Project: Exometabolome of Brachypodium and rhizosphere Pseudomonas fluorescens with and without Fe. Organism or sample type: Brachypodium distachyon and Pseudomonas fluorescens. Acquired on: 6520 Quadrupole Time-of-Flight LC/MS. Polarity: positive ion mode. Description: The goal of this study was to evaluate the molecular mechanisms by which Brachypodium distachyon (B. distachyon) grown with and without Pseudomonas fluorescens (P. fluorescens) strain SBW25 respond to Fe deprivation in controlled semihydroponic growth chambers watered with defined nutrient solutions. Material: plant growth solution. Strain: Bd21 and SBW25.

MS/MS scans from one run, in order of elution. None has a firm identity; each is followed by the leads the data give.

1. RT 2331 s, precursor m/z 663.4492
strong (>30%): 551.324 [C34H48O4P+] 607.386 [C38H56O4P+ (loss of C4H8)] 608.390 [C38H57O4P+•] 663.447 [C42H64O4P+ precursor]
medium (5-30%): 495.264 [C30H40O4P+] 552.327 553.328 609.391 647.545
weak (<5%): 57.067 165.160 272.116 326.160 383.140 449.318 460.242 647.500 649.563
Annotation: [M+H]+ of C42H63O4P, probably Tris(2,4-di-tert-butylphenyl)phosphate, CC(C)(C)c1ccc(OP(=O)(Oc2ccc(C(C)(C)C)cc2C(C)(C)C)Oc2ccc(C(C)(C)C)cc2C(C)(C)C)c(C(C)(C)C)c1. Likely class: Organic phosphoric acids and derivatives. Estimated probability 0.85.
Chance of each structure for C42H63O4P [M+H]+: Tris(2,4-di-tert-butylphenyl)phosphate, CC(C)(C)c1ccc(OP(=O)(Oc2ccc(C(C)(C)C)cc2C(C)(C)C)Oc2ccc(C(C)(C)C)cc2C(C)(C)C)c(C(C)(C)C)c1: 0.85; not listed: 0.15

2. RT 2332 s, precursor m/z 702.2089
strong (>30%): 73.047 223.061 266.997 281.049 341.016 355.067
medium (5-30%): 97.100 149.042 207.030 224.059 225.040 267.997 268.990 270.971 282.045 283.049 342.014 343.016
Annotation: Fragments with one fitting formula: 97.100 C7H13+. Formula: undetermined. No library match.

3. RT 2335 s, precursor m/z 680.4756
strong (>30%): 607.386 [C38H56O4P+ (loss of C4H11N)] 663.450 [C42H64O4P+ (loss of NH3)] 664.453
medium (5-30%): 551.325 [C34H48O4P+] 608.390 609.395 665.453
weak (<5%): 495.264 [C30H40O4P+] 665.419
Annotation: Tentatively Tris(2,4-di-tert-butylphenyl)phosphate, CC(C)(C)c1ccc(OP(=O)(Oc2ccc(C(C)(C)C)cc2C(C)(C)C)Oc2ccc(C(C)(C)C)cc2C(C)(C)C)c(C(C)(C)C)c1 (C42H63O4P, [M+NH4]+). Another ion of the same compound would help confirm this. Estimated probability 0.50.

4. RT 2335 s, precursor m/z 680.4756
strong (>30%): 495.262 [C30H40O4P+] 496.266 551.323 [C34H48O4P+]
medium (5-30%): 57.069 [C4H9+] 439.201 [C26H32O4P+] 552.327 607.385 [C38H56O4P+ (loss of C4H11N)]
weak (<5%): 95.084 [C7H11+] 440.199 553.332
Annotation: [M+NH4]+ of C42H63O4P; a weak lead is Tris(2,4-di-tert-butylphenyl)phosphate, CC(C)(C)c1ccc(OP(=O)(Oc2ccc(C(C)(C)C)cc2C(C)(C)C)Oc2ccc(C(C)(C)C)cc2C(C)(C)C)c(C(C)(C)C)c1 or something close to it. Estimated probability 0.64.
Chance of each structure for C42H63O4P [M+NH4]+: Tris(2,4-di-tert-butylphenyl)phosphate, CC(C)(C)c1ccc(OP(=O)(Oc2ccc(C(C)(C)C)cc2C(C)(C)C)Oc2ccc(C(C)(C)C)cc2C(C)(C)C)c(C(C)(C)C)c1: 0.42; tris(3,5-ditert-butylphenyl) phosphate, CC(C)(C)c1cc(OP(=O)(Oc2cc(C(C)(C)C)cc(C(C)(C)C)c2)Oc2cc(C(C)(C)C)cc(C(C)(C)C)c2)cc(C(C)(C)C)c1: 0.05; not listed: 0.53

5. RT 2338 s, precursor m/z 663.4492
strong (>30%): 551.326 [C34H48O4P+] 607.386 [C38H56O4P+ (loss of C4H8)] 608.390 663.449 [C42H64O4P+ precursor]
medium (5-30%): 495.258 [C30H40O4P+] 496.266 552.328 553.330 609.394 647.536 648.540
weak (<5%): 97.101 151.113 333.168 439.675 604.309 608.962 647.663
Annotation: [M+H]+ of C42H63O4P, probably Tris(2,4-di-tert-butylphenyl)phosphate, CC(C)(C)c1ccc(OP(=O)(Oc2ccc(C(C)(C)C)cc2C(C)(C)C)Oc2ccc(C(C)(C)C)cc2C(C)(C)C)c(C(C)(C)C)c1. Likely class: Organic phosphoric acids and derivatives. Estimated probability 0.85.
Chance of each structure for C42H63O4P [M+H]+: Tris(2,4-di-tert-butylphenyl)phosphate, CC(C)(C)c1ccc(OP(=O)(Oc2ccc(C(C)(C)C)cc2C(C)(C)C)Oc2ccc(C(C)(C)C)cc2C(C)(C)C)c(C(C)(C)C)c1: 0.85; not listed: 0.15

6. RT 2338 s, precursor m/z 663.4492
strong (>30%): 439.199 [C26H32O4P+] 495.262 [C30H40O4P+] 496.265 551.326 [C34H48O4P+]
medium (5-30%): 57.068 [C4H9+ from *C(C)(C)C] 327.073 [C18H16O4P+] 383.135 [C22H24O4P+] 384.141 440.202 497.266 552.327
weak (<5%): 123.041 125.097 221.113 495.382 495.414 496.321 498.272
Annotation: [M+H]+ of C42H63O4P, probably Tris(2,4-di-tert-butylphenyl)phosphate, CC(C)(C)c1ccc(OP(=O)(Oc2ccc(C(C)(C)C)cc2C(C)(C)C)Oc2ccc(C(C)(C)C)cc2C(C)(C)C)c(C(C)(C)C)c1. Estimated probability 0.80.
Chance of each structure for C42H63O4P [M+H]+: Tris(2,4-di-tert-butylphenyl)phosphate, CC(C)(C)c1ccc(OP(=O)(Oc2ccc(C(C)(C)C)cc2C(C)(C)C)Oc2ccc(C(C)(C)C)cc2C(C)(C)C)c(C(C)(C)C)c1: 0.80; not listed: 0.20

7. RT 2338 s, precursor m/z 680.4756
strong (>30%): 607.387 [C38H56O4P+ (loss of C4H11N)] 663.450 [C42H64O4P+ (loss of NH3)] 664.452 [C42H65O4P+•]
medium (5-30%): 551.322 [C34H48O4P+] 608.388 609.395 665.455 666.459
weak (<5%): 97.064 [C6H9O+] 139.110 179.104 552.326 665.392
Annotation: Tentatively Tris(2,4-di-tert-butylphenyl)phosphate, CC(C)(C)c1ccc(OP(=O)(Oc2ccc(C(C)(C)C)cc2C(C)(C)C)Oc2ccc(C(C)(C)C)cc2C(C)(C)C)c(C(C)(C)C)c1 (C42H63O4P, [M+NH4]+). Another ion of the same compound would help confirm this. Estimated probability 0.50.

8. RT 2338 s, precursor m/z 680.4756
strong (>30%): 439.197 [C26H32O4P+] 495.262 [C30H40O4P+] 496.266 551.325 [C34H48O4P+]
medium (5-30%): 57.069 [C4H9+] 383.135 [C22H24O4P+] 440.207 497.269 552.327 607.385 [C38H56O4P+ (loss of C4H11N)] 608.394
weak (<5%): 95.084 [C7H11+] 193.082 553.332 554.334 [C33H49NO4P+]
Annotation: [M+NH4]+ of C42H63O4P; a weak lead is Tris(2,4-di-tert-butylphenyl)phosphate, CC(C)(C)c1ccc(OP(=O)(Oc2ccc(C(C)(C)C)cc2C(C)(C)C)Oc2ccc(C(C)(C)C)cc2C(C)(C)C)c(C(C)(C)C)c1 or something close to it. Estimated probability 0.63.
Chance of each structure for C42H63O4P [M+NH4]+: Tris(2,4-di-tert-butylphenyl)phosphate, CC(C)(C)c1ccc(OP(=O)(Oc2ccc(C(C)(C)C)cc2C(C)(C)C)Oc2ccc(C(C)(C)C)cc2C(C)(C)C)c(C(C)(C)C)c1: 0.42; tris(3,5-ditert-butylphenyl) phosphate, CC(C)(C)c1cc(OP(=O)(Oc2cc(C(C)(C)C)cc(C(C)(C)C)c2)Oc2cc(C(C)(C)C)cc(C(C)(C)C)c2)cc(C(C)(C)C)c1: 0.05; not listed: 0.53

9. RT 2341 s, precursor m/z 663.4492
strong (>30%): 551.325 [C34H48O4P+] 607.388 [C38H56O4P+ (loss of C4H8)] 608.390 663.447 [C42H64O4P+ precursor]
medium (5-30%): 495.261 [C30H40O4P+] 496.266 [C30H41O4P+•] 552.328 553.331 609.394 647.540 649.536
weak (<5%): 138.095 209.080 257.131 347.296 477.274 495.408 608.775
Annotation: [M+H]+ of C42H63O4P, probably Tris(2,4-di-tert-butylphenyl)phosphate, CC(C)(C)c1ccc(OP(=O)(Oc2ccc(C(C)(C)C)cc2C(C)(C)C)Oc2ccc(C(C)(C)C)cc2C(C)(C)C)c(C(C)(C)C)c1. Likely class: Organic phosphoric acids and derivatives. Estimated probability 0.85.
Chance of each structure for C42H63O4P [M+H]+: Tris(2,4-di-tert-butylphenyl)phosphate, CC(C)(C)c1ccc(OP(=O)(Oc2ccc(C(C)(C)C)cc2C(C)(C)C)Oc2ccc(C(C)(C)C)cc2C(C)(C)C)c(C(C)(C)C)c1: 0.85; not listed: 0.15

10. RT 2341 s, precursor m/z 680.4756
strong (>30%): 663.448 [C42H64O4P+ (loss of NH3)] 664.453
medium (5-30%): 495.264 [C30H40O4P+] 551.324 [C34H48O4P+] 607.386 [C38H56O4P+ (loss of C4H11N)] 608.388 609.391 665.458
weak (<5%): 552.321
Annotation: Tentatively Tris(2,4-di-tert-butylphenyl)phosphate, CC(C)(C)c1ccc(OP(=O)(Oc2ccc(C(C)(C)C)cc2C(C)(C)C)Oc2ccc(C(C)(C)C)cc2C(C)(C)C)c(C(C)(C)C)c1 (C42H63O4P, [M+NH4]+). Another ion of the same compound would help confirm this. Estimated probability 0.50.

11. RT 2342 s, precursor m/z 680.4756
strong (>30%): 495.262 [C30H40O4P+] 496.266 551.323 [C34H48O4P+]
medium (5-30%): 383.136 [C22H24O4P+] 439.200 [C26H32O4P+] 440.202 497.267 552.324 607.386 [C38H56O4P+ (loss of C4H11N)]
weak (<5%): 97.066 551.449 553.331
Annotation: [M+NH4]+ of C42H63O4P; a weak lead is Tris(2,4-di-tert-butylphenyl)phosphate, CC(C)(C)c1ccc(OP(=O)(Oc2ccc(C(C)(C)C)cc2C(C)(C)C)Oc2ccc(C(C)(C)C)cc2C(C)(C)C)c(C(C)(C)C)c1 or something close to it. Estimated probability 0.63.
Chance of each structure for C42H63O4P [M+NH4]+: Tris(2,4-di-tert-butylphenyl)phosphate, CC(C)(C)c1ccc(OP(=O)(Oc2ccc(C(C)(C)C)cc2C(C)(C)C)Oc2ccc(C(C)(C)C)cc2C(C)(C)C)c(C(C)(C)C)c1: 0.42; tris(3,5-ditert-butylphenyl) phosphate, CC(C)(C)c1cc(OP(=O)(Oc2cc(C(C)(C)C)cc(C(C)(C)C)c2)Oc2cc(C(C)(C)C)cc(C(C)(C)C)c2)cc(C(C)(C)C)c1: 0.05; not listed: 0.53

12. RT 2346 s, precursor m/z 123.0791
strong (>30%): 79.054 [C6H7+ (loss of C2H4O)] 81.070 [C6H9+ (loss of C2H2O)] 123.080 [C8H11O+ precursor]
medium (5-30%): 53.037 [C4H5+ (loss of C4H6O)] 65.039 66.047 68.941 79.090 93.067 108.050
weak (<5%): 65.072 66.090 77.037 79.018 79.111 80.085 81.110
Annotation: Best ion formula, uncertain: C8H11O+. A better scan would help confirm this. Estimated probability 0.87.

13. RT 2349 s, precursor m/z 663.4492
strong (>30%): 495.264 [C30H40O4P+] 551.325 [C34H48O4P+] 607.386 [C38H56O4P+ (loss of C4H8)] 608.390 663.449 [C42H64O4P+ precursor]
medium (5-30%): 97.065 [C6H9O+] 383.135 496.262 525.472 552.327 553.330 609.393 647.544
weak (<5%): 213.088 251.123 309.130 385.164 608.339
Annotation: C42H64O4P+; most likely C42H63O4P as [M+H]+. No structure assigned. A better scan would help confirm this. Estimated probability 0.72.
Chance of each structure for C42H63O4P [M+H]+: Tris(2,4-di-tert-butylphenyl)phosphate, CC(C)(C)c1ccc(OP(=O)(Oc2ccc(C(C)(C)C)cc2C(C)(C)C)Oc2ccc(C(C)(C)C)cc2C(C)(C)C)c(C(C)(C)C)c1: 0.18; tris(2,3-ditert-butylphenyl) phosphate, CC(C)(C)c1cccc(OP(=O)(Oc2cccc(C(C)(C)C)c2C(C)(C)C)Oc2cccc(C(C)(C)C)c2C(C)(C)C)c1C(C)(C)C: 0.05; tris(2,6-ditert-butylphenyl) phosphate, CC(C)(C)c1cccc(C(C)(C)C)c1OP(=O)(Oc1c(C(C)(C)C)cccc1C(C)(C)C)Oc1c(C(C)(C)C)cccc1C(C)(C)C: 0.04; not listed: 0.73

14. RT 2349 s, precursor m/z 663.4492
strong (>30%): 439.199 [C26H32O4P+] 495.263 [C30H40O4P+] 496.264
medium (5-30%): 57.069 [C4H9+ from *C(C)(C)C] 109.098 383.136 [C22H24O4P+] 440.200 551.325 [C34H48O4P+] 552.329
weak (<5%): 69.070 327.075 383.231 384.139 421.482 497.269 553.334
Annotation: [M+H]+ of C42H63O4P, probably Tris(2,4-di-tert-butylphenyl)phosphate, CC(C)(C)c1ccc(OP(=O)(Oc2ccc(C(C)(C)C)cc2C(C)(C)C)Oc2ccc(C(C)(C)C)cc2C(C)(C)C)c(C(C)(C)C)c1. Likely class: Organic phosphoric acids and derivatives. Estimated probability 0.80.
Chance of each structure for C42H63O4P [M+H]+: Tris(2,4-di-tert-butylphenyl)phosphate, CC(C)(C)c1ccc(OP(=O)(Oc2ccc(C(C)(C)C)cc2C(C)(C)C)Oc2ccc(C(C)(C)C)cc2C(C)(C)C)c(C(C)(C)C)c1: 0.80; not listed: 0.20

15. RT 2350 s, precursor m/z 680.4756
strong (>30%): 495.261 [C30H40O4P+] 551.325 [C34H48O4P+]
medium (5-30%): 85.100 [C6H13+] 383.137 [C22H24O4P+] 439.200 [C26H32O4P+] 440.204 496.264 552.327 607.388 [C38H56O4P+ (loss of C4H11N)]
weak (<5%): 608.384 609.390
Annotation: [M+NH4]+ of C42H63O4P; a weak lead is Tris(2,4-di-tert-butylphenyl)phosphate, CC(C)(C)c1ccc(OP(=O)(Oc2ccc(C(C)(C)C)cc2C(C)(C)C)Oc2ccc(C(C)(C)C)cc2C(C)(C)C)c(C(C)(C)C)c1 or something close to it. Estimated probability 0.63.
Chance of each structure for C42H63O4P [M+NH4]+: Tris(2,4-di-tert-butylphenyl)phosphate, CC(C)(C)c1ccc(OP(=O)(Oc2ccc(C(C)(C)C)cc2C(C)(C)C)Oc2ccc(C(C)(C)C)cc2C(C)(C)C)c(C(C)(C)C)c1: 0.42; tris(3,5-ditert-butylphenyl) phosphate, CC(C)(C)c1cc(OP(=O)(Oc2cc(C(C)(C)C)cc(C(C)(C)C)c2)Oc2cc(C(C)(C)C)cc(C(C)(C)C)c2)cc(C(C)(C)C)c1: 0.05; not listed: 0.53

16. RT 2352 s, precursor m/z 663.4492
strong (>30%): 551.325 [C34H48O4P+] 607.386 [C38H56O4P+ (loss of C4H8)] 608.388 663.448 [C42H64O4P+ precursor]
medium (5-30%): 113.057 123.079 [C8H11O+] 495.259 [C30H40O4P+] 496.260 552.326 609.395 631.520 648.544
weak (<5%): 148.121 295.188 533.338 553.328 630.584 647.544
Annotation: C42H64O4P+; most likely C42H63O4P as [M+H]+. No structure assigned. A better scan would help confirm this. Estimated probability 0.73.
Chance of each structure for C42H63O4P [M+H]+: Tris(2,4-di-tert-butylphenyl)phosphate, CC(C)(C)c1ccc(OP(=O)(Oc2ccc(C(C)(C)C)cc2C(C)(C)C)Oc2ccc(C(C)(C)C)cc2C(C)(C)C)c(C(C)(C)C)c1: 0.18; tris(2,3-ditert-butylphenyl) phosphate, CC(C)(C)c1cccc(OP(=O)(Oc2cccc(C(C)(C)C)c2C(C)(C)C)Oc2cccc(C(C)(C)C)c2C(C)(C)C)c1C(C)(C)C: 0.05; tris(2,6-ditert-butylphenyl) phosphate, CC(C)(C)c1cccc(C(C)(C)C)c1OP(=O)(Oc1c(C(C)(C)C)cccc1C(C)(C)C)Oc1c(C(C)(C)C)cccc1C(C)(C)C: 0.04; not listed: 0.73

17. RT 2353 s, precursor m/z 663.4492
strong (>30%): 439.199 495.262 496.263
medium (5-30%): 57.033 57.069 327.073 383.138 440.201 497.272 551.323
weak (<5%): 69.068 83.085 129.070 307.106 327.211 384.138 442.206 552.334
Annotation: Fragments with one fitting formula: 57.069 C4H9+, 57.033 C3H5O+. Formula: undetermined. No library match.

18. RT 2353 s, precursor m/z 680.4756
strong (>30%): 607.387 [C38H56O4P+ (loss of C4H11N)] 663.448 [C42H64O4P+ (loss of NH3)] 664.451
medium (5-30%): 439.200 [C26H32O4P+] 551.325 [C34H48O4P+] 608.391
weak (<5%): 607.502 665.458
Annotation: Tentatively Tris(2,4-di-tert-butylphenyl)phosphate, CC(C)(C)c1ccc(OP(=O)(Oc2ccc(C(C)(C)C)cc2C(C)(C)C)Oc2ccc(C(C)(C)C)cc2C(C)(C)C)c(C(C)(C)C)c1 (C42H63O4P, [M+NH4]+). Estimated probability 0.64.
Chance of each structure for C42H63O4P [M+NH4]+: Tris(2,4-di-tert-butylphenyl)phosphate, CC(C)(C)c1ccc(OP(=O)(Oc2ccc(C(C)(C)C)cc2C(C)(C)C)Oc2ccc(C(C)(C)C)cc2C(C)(C)C)c(C(C)(C)C)c1: 0.64; not listed: 0.36

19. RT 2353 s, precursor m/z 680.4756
strong (>30%): 495.262 [C30H40O4P+] 496.266 551.325 [C34H48O4P+]
medium (5-30%): 383.136 [C22H24O4P+] 439.199 [C26H32O4P+] 440.206 [C26H33O4P+•] 497.273 552.330 607.388 [C38H56O4P+ (loss of C4H11N)]
weak (<5%): 69.069 111.115 664.456
Annotation: [M+NH4]+ of C42H63O4P; a weak lead is Tris(2,4-di-tert-butylphenyl)phosphate, CC(C)(C)c1ccc(OP(=O)(Oc2ccc(C(C)(C)C)cc2C(C)(C)C)Oc2ccc(C(C)(C)C)cc2C(C)(C)C)c(C(C)(C)C)c1 or something close to it. Estimated probability 0.59.
Chance of each structure for C42H63O4P [M+NH4]+: Tris(2,4-di-tert-butylphenyl)phosphate, CC(C)(C)c1ccc(OP(=O)(Oc2ccc(C(C)(C)C)cc2C(C)(C)C)Oc2ccc(C(C)(C)C)cc2C(C)(C)C)c(C(C)(C)C)c1: 0.38; tris(3,5-ditert-butylphenyl) phosphate, CC(C)(C)c1cc(OP(=O)(Oc2cc(C(C)(C)C)cc(C(C)(C)C)c2)Oc2cc(C(C)(C)C)cc(C(C)(C)C)c2)cc(C(C)(C)C)c1: 0.03; not listed: 0.59

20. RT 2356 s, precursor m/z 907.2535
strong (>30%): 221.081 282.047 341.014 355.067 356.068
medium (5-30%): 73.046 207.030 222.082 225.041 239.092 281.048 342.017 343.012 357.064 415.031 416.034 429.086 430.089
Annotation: Formula: undetermined. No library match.

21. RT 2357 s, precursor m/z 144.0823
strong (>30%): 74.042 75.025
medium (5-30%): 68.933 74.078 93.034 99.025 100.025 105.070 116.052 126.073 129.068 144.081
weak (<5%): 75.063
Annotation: Neutral losses: H2O to 126.073, C2H4 to 116.052, C2H7N to 99.025. Formula: undetermined. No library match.

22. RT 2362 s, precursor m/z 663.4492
strong (>30%): 495.262 [C30H40O4P+] 551.323 [C34H48O4P+] 552.330 [C34H49O4P+•] 607.387 [C38H56O4P+ (loss of C4H8)] 608.392 663.448 [C42H64O4P+ precursor]
medium (5-30%): 95.084 [C7H11+] 99.042 123.080 [C8H11O+] 229.108 496.260 503.513 553.333 609.391 629.584 647.542 648.544 648.603
Annotation: [M+H]+ of C42H63O4P, probably Tris(2,4-di-tert-butylphenyl)phosphate, CC(C)(C)c1ccc(OP(=O)(Oc2ccc(C(C)(C)C)cc2C(C)(C)C)Oc2ccc(C(C)(C)C)cc2C(C)(C)C)c(C(C)(C)C)c1. Likely class: Organic phosphoric acids and derivatives. Estimated probability 0.83.
Chance of each structure for C42H63O4P [M+H]+: Tris(2,4-di-tert-butylphenyl)phosphate, CC(C)(C)c1ccc(OP(=O)(Oc2ccc(C(C)(C)C)cc2C(C)(C)C)Oc2ccc(C(C)(C)C)cc2C(C)(C)C)c(C(C)(C)C)c1: 0.83; not listed: 0.17

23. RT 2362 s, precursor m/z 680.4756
strong (>30%): 607.386 [C38H56O4P+ (loss of C4H11N)] 663.449 [C42H64O4P+ (loss of NH3)] 664.454 [C42H65O4P+•]
medium (5-30%): 109.100 [C8H13+] 551.323 [C34H48O4P+] 608.389 609.391 610.397 [C37H57NO4P+ (loss of C5H10)] 665.457
weak (<5%): 123.078 137.128 664.067
Annotation: Tentatively Tris(2,4-di-tert-butylphenyl)phosphate, CC(C)(C)c1ccc(OP(=O)(Oc2ccc(C(C)(C)C)cc2C(C)(C)C)Oc2ccc(C(C)(C)C)cc2C(C)(C)C)c(C(C)(C)C)c1 (C42H63O4P, [M+NH4]+). Estimated probability 0.64.
Chance of each structure for C42H63O4P [M+NH4]+: Tris(2,4-di-tert-butylphenyl)phosphate, CC(C)(C)c1ccc(OP(=O)(Oc2ccc(C(C)(C)C)cc2C(C)(C)C)Oc2ccc(C(C)(C)C)cc2C(C)(C)C)c(C(C)(C)C)c1: 0.64; not listed: 0.36

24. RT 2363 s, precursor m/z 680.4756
strong (>30%): 439.200 [C26H32O4P+] 495.260 [C30H40O4P+] 496.266 551.323 [C34H48O4P+]
medium (5-30%): 57.069 [C4H9+] 109.099 [C8H13+] 111.115 383.138 [C22H24O4P+] 441.208 497.268 552.326 607.382 [C38H56O4P+ (loss of C4H11N)]
weak (<5%): 440.204 608.390
Annotation: [M+NH4]+ of C42H63O4P; a weak lead is Tris(2,4-di-tert-butylphenyl)phosphate, CC(C)(C)c1ccc(OP(=O)(Oc2ccc(C(C)(C)C)cc2C(C)(C)C)Oc2ccc(C(C)(C)C)cc2C(C)(C)C)c(C(C)(C)C)c1 or something close to it. Estimated probability 0.53.
Chance of each structure for C42H63O4P [M+NH4]+: Tris(2,4-di-tert-butylphenyl)phosphate, CC(C)(C)c1ccc(OP(=O)(Oc2ccc(C(C)(C)C)cc2C(C)(C)C)Oc2ccc(C(C)(C)C)cc2C(C)(C)C)c(C(C)(C)C)c1: 0.13; tris(3,5-ditert-butylphenyl) phosphate, CC(C)(C)c1cc(OP(=O)(Oc2cc(C(C)(C)C)cc(C(C)(C)C)c2)Oc2cc(C(C)(C)C)cc(C(C)(C)C)c2)cc(C(C)(C)C)c1: 0.03; not listed: 0.84

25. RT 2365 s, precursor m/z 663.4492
strong (>30%): 495.264 [C30H40O4P+] 551.324 [C34H48O4P+] 607.387 [C38H56O4P+ (loss of C4H8)] 663.451 [C42H64O4P+ precursor]
medium (5-30%): 125.056 245.088 552.328 608.385
weak (<5%): 86.096 88.074 113.056 121.100 [C9H13+] 245.173 273.170 323.144 515.435 523.473 557.571
Annotation: [M+H]+ of C42H63O4P, probably Tris(2,4-di-tert-butylphenyl)phosphate, CC(C)(C)c1ccc(OP(=O)(Oc2ccc(C(C)(C)C)cc2C(C)(C)C)Oc2ccc(C(C)(C)C)cc2C(C)(C)C)c(C(C)(C)C)c1. Likely class: Organic phosphoric acids and derivatives. Estimated probability 0.81.
Chance of each structure for C42H63O4P [M+H]+: Tris(2,4-di-tert-butylphenyl)phosphate, CC(C)(C)c1ccc(OP(=O)(Oc2ccc(C(C)(C)C)cc2C(C)(C)C)Oc2ccc(C(C)(C)C)cc2C(C)(C)C)c(C(C)(C)C)c1: 0.81; not listed: 0.19
